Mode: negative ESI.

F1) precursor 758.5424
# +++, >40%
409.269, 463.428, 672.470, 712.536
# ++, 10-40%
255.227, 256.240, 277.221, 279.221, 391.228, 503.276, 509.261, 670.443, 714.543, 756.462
Neutral losses: CH2O2 to 712.536. Composition C41H76NO11-; not identified further. A better scan would help confirm this. It comes off at 230 s. Energy setting: 20.

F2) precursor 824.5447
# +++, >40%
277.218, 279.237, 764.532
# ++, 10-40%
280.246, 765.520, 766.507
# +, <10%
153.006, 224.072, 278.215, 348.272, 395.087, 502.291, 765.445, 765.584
Composition C45H79NO10P-; not identified further. It comes off at 231 s. Energy setting: 20.

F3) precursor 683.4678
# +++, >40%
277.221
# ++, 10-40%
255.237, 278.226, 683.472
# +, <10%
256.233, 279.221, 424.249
Composition C38H68O8P-; not identified further. A better scan would help confirm this. Much of the strong signal is not assigned to this ion. It comes off at 232 s. Energy setting: 20.

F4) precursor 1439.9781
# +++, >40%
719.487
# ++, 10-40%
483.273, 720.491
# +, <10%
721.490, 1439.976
Composition C76H145O20P2-; not identified further. Another ion of the same compound would help confirm this. Much of the strong signal is not assigned to this ion. It comes off at 232 s. Energy setting: 20.

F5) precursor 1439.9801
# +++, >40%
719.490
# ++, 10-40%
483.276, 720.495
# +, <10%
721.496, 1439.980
Composition C76H145O20P2-; not identified further. Another ion of the same compound would help confirm this. Much of the strong signal is not assigned to this ion. It comes off at 233 s. Energy setting: 20.

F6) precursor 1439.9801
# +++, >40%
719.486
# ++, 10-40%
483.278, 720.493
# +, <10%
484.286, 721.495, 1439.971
Composition C76H145O20P2-; not identified further. Another ion of the same compound would help confirm this. Much of the strong signal is not assigned to this ion. It comes off at 234 s. Energy setting: 20.

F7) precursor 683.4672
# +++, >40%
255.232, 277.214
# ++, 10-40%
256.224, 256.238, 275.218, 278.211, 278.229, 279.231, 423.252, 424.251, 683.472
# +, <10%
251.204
Composition C38H68O8P-; not identified further. A better scan would help confirm this. Much of the strong signal is not assigned to this ion. It comes off at 234 s. Energy setting: 20.

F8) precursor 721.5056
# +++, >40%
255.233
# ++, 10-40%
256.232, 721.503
Ion formula probably C38H74O10P-. It comes off at 241 s. Energy setting: 20.

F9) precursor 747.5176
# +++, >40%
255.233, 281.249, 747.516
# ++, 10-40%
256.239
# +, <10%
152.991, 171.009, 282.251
Ion formula probably C40H76O10P-. It comes off at 243 s. Energy setting: 20.

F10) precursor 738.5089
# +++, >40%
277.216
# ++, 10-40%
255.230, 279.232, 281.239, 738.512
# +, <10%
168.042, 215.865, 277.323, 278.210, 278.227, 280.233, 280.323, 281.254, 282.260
Tentatively the lipid PE 36:4 (C41H74NO8P, [M-H]-). It comes off at 244 s. Energy setting: 20.

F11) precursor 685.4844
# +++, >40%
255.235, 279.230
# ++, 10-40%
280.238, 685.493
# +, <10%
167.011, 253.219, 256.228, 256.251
Composition C38H70O8P-; not identified further. Much of the strong signal is not assigned to this ion. It comes off at 244 s. Energy setting: 20.

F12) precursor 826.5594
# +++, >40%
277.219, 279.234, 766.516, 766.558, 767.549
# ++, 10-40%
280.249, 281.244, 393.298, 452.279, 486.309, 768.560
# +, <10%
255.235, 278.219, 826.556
Tentatively the lipid PC 36:4 (C44H80NO8P, [M+HCOO]-). It comes off at 245 s. Energy setting: 20.

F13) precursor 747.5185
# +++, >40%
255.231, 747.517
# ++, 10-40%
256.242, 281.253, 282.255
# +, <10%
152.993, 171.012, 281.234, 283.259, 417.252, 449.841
Ion formula probably C40H76O10P-. It comes off at 245 s. Energy setting: 20.

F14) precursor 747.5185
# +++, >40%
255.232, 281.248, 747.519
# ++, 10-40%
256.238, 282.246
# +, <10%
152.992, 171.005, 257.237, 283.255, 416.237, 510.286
Ion formula probably C40H76O10P-. It comes off at 245 s. Energy setting: 20.

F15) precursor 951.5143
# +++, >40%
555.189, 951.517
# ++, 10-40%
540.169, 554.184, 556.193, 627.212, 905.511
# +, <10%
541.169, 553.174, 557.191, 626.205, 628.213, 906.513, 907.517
Neutral losses: CO2 to 907.517, CH2O2 to 905.511. No formula scored well. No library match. It comes off at 265 s. Energy setting: 20.

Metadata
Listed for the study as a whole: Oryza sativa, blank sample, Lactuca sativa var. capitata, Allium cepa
Acquired on: Waters Xevo G2 Q-Tof
Run details: tissue: leaf, stem; cultivar: Tsurunashiyakko; organism: Cucurbita maxima; growth med: soil (promix and vermiculite)
Title: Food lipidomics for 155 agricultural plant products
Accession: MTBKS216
